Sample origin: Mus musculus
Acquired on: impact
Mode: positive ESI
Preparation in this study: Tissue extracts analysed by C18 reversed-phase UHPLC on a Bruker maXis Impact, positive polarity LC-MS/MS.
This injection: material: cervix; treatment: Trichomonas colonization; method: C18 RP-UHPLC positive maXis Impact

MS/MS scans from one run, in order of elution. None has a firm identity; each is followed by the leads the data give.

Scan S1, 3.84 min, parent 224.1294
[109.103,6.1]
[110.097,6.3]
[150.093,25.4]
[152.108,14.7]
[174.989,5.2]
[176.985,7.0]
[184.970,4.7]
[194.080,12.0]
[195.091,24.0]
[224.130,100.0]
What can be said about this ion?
Assigned ions: 152.108 C9H14NO+, 150.093 C9H12NO+. Best ion formula, uncertain: C12H18NO3+.

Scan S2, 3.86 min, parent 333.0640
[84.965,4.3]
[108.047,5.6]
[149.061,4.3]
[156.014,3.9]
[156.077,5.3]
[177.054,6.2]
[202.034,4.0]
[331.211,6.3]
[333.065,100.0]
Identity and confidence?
Assigned ions: 177.054 C8H10NaO3+, 149.061 C9H9O2+. Best ion formula, uncertain: C12H14N4NaO4S+.

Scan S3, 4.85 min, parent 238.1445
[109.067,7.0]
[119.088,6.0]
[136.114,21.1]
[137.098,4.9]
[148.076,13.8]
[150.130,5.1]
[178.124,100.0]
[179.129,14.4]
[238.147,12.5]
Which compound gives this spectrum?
Neutral losses: C2H4O2 to 178.124. Likely formula C13H19NO3 ([M+H]+, ion C13H20NO3+).

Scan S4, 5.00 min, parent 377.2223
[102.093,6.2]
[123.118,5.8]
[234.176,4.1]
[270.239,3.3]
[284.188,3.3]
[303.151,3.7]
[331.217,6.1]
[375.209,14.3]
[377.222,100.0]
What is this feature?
Small ions: 123.118 C9H15+, 102.093 C5H12NO+. Candidate ion formulas, none certain: C17H34N2O5P+ (100% of fragment height).

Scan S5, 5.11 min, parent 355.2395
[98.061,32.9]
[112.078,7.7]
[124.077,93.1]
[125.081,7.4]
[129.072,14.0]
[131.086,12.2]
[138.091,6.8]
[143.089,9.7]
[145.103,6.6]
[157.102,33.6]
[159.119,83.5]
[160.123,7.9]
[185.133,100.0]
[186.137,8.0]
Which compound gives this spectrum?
Main product ions: 185.133 C14H17+, 124.077 C7H10NO+. Best ion formula, uncertain: C22H31N2O2+.

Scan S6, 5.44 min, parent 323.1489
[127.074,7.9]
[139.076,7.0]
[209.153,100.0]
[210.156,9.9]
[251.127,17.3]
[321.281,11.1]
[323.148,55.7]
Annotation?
Best ion formula, uncertain: C15H24NaO6+. This scan alone may not settle the call.

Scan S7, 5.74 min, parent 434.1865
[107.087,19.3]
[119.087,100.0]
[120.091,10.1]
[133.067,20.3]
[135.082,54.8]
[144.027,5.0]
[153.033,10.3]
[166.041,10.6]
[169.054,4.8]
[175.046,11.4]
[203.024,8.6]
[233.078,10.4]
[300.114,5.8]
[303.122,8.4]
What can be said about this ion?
Small ions: 119.087 C9H11+, 107.087 C8H11+.

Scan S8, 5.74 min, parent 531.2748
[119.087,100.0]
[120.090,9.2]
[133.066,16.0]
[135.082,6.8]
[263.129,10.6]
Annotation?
Candidate ion formulas, none certain: C29H40KN4O3+ (100% of fragment height). If right, neutral C29H40N4O3, [M+K]+. If C29H40KN4O3+: peaks explained: 263.129 C11H20KN4O+, 135.082 C9H11O+, 133.066 C9H9O+, 119.087 C9H11+.

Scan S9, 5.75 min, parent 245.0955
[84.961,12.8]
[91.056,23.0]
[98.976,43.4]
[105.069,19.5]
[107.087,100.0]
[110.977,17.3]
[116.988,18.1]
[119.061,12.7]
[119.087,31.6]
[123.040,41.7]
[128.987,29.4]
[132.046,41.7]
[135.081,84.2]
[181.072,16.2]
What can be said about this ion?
Small ions: 119.087 C9H11+, 107.087 C8H11+, 91.056 C7H7+. Commonly read as 91.056 (benzyl or tropylium), though other structures fit.

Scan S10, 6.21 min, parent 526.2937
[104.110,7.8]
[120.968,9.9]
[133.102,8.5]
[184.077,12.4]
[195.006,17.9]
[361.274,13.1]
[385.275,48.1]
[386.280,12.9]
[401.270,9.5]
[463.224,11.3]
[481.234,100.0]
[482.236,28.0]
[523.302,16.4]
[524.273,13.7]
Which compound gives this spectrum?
Neutral losses: C2H8NO4P to 385.275. Composition C27H45NO7P+; not identified further. This scan alone may not settle the call.

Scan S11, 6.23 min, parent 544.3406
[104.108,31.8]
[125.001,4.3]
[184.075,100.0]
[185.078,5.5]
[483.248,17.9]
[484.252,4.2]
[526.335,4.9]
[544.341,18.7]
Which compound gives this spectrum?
Likely the lipid LPC 20:4 (C28H50NO7P, [M+H]+).

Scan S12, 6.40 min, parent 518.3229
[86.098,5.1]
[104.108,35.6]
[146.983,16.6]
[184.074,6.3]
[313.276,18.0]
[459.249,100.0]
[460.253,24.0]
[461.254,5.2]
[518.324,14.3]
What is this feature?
Composition C24H50NNaO7P+; not identified further.

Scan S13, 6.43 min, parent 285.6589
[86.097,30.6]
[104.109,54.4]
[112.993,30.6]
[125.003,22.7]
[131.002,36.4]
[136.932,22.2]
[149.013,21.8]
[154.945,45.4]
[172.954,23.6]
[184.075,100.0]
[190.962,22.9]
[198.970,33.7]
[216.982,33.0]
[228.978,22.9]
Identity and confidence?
Likely inorganic or metal-containing ion. This scan alone may not settle the call.

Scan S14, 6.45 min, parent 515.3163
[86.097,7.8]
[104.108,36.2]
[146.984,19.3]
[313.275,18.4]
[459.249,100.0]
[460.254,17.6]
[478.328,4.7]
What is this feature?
Small ions: 104.108 C5H14NO+, 86.097 C5H12N+. Commonly read as 104.108 (choline), though other structures fit.

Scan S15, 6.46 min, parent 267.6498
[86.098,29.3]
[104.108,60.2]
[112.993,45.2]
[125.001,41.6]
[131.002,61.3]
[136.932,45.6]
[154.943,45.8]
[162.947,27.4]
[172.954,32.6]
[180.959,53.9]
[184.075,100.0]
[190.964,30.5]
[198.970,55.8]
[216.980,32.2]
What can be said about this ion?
No confident match or formula.

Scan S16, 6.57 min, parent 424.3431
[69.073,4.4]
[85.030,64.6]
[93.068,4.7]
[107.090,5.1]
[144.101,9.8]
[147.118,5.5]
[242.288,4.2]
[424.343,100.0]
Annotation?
Candidate ion formulas, none certain: C25H46NO4+ (56% of fragment height). If C25H46NO4+: main product ions: 242.288 C16H36N+, 147.118 C11H15+, 85.030 C4H5O2+.

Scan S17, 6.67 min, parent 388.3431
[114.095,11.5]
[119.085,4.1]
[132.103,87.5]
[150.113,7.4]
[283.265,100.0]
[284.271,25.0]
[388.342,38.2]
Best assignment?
Likely 2-[bis(2-hydroxyethyl)amino]ethyl hexadecanoate, CCCCCCCCCCCCCCCC(=O)OCCN(CCO)CCO or a close isomer (C22H45NO4, [M+H]+). Class: Fatty Acyls.
Candidates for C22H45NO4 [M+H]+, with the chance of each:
- 2-[bis(2-hydroxyethyl)amino]ethyl hexadecanoate, CCCCCCCCCCCCCCCC(=O)OCCN(CCO)CCO, p=0.71
- none of these, p=0.29

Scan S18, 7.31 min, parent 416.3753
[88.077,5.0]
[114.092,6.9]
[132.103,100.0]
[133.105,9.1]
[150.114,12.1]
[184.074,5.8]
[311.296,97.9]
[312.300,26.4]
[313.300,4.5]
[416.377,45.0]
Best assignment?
Fragments: 311.296 C20H39O2+, 132.103 C6H14NO2+. [M+H]+ of C24H49NO4; a weak lead is CCCCCCCCCCCCCCCCCC(=O)OCCN(CCO)CCO or something close to it. Class: Fatty Acyls.
Candidates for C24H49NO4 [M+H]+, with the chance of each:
- CCCCCCCCCCCCCCCCCC(=O)OCCN(CCO)CCO, p=0.62
- none of these, p=0.38

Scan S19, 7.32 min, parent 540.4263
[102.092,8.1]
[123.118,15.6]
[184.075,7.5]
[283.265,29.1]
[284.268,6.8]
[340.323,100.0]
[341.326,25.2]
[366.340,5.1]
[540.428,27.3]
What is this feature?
Fragments: 366.340 C23H44NO2+, 340.323 C21H42NO2+, 283.265 C18H35O2+, 123.118 C9H15+, 102.092 C5H12NO+. Likely formula C31H57NO6 ([M+H]+, ion C31H58NO6+). Class: Fatty Acyls.
Candidates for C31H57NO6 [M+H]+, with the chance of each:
- CCCCCCCCCCCCCCCC(=O)OCCN1C(C)(C)CC(OC(=O)CCC(=O)O)CC1(C)C (in silico), p=0.23
- none of these, p=0.77

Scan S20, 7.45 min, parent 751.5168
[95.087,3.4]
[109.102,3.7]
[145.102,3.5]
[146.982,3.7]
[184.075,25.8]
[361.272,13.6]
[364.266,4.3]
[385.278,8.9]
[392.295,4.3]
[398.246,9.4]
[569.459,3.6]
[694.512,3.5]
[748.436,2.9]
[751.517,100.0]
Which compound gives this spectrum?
Small ions: 145.102 C11H13+, 109.102 C8H13+, 95.087 C7H11+.

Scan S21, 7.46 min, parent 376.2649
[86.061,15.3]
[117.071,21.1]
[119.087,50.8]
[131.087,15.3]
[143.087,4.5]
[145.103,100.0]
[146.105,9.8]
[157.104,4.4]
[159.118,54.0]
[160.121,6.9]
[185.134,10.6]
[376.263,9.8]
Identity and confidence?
Likely formula C26H33NO ([M+H]+, ion C26H34NO+).

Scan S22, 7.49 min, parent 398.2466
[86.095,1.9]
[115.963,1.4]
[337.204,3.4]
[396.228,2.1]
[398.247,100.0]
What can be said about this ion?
Composition C26H33NNaO+; not identified further. Another ion of the same compound would help confirm this.

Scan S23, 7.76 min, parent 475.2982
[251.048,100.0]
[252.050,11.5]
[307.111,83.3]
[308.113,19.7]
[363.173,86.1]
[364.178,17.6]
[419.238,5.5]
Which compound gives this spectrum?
Best ion formula, uncertain: C28H44O4P+. This scan alone may not settle the call.

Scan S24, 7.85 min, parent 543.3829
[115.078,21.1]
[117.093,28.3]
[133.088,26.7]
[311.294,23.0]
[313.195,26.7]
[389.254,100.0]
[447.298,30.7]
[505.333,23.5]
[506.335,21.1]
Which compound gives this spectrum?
Small ions: 133.088 C6H13O3+, 117.093 C6H13O2+. Commonly read as 133.088 (polyethylene glycol unit), though other structures fit.

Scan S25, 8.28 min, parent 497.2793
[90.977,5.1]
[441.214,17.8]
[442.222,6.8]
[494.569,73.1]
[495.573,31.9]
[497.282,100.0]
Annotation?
Composition C28H43NaO4P+; not identified further. Another ion of the same compound would help confirm this.

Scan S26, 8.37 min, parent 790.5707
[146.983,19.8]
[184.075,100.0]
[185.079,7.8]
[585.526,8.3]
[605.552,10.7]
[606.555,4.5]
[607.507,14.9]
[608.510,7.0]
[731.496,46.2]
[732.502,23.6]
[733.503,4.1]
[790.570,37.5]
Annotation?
Best ion formula, uncertain: C44H82NNaO7P+. Class: Glycerophospholipids.

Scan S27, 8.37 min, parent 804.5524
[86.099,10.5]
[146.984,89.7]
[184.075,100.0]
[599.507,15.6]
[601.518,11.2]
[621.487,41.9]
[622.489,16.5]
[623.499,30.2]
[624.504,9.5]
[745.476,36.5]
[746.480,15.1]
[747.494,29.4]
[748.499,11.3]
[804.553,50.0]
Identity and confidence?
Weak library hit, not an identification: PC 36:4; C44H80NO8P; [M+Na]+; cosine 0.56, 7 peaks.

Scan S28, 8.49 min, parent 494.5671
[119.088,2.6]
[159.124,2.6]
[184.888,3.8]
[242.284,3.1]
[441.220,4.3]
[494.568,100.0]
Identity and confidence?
Best ion formula, uncertain: C34H72N+.

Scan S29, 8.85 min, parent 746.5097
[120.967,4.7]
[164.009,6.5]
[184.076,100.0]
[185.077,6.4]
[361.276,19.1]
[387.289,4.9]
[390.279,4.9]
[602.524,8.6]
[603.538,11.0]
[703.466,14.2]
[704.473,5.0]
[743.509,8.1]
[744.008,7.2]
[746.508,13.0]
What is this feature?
Best ion formula, uncertain: C41H74NNaO7P+.
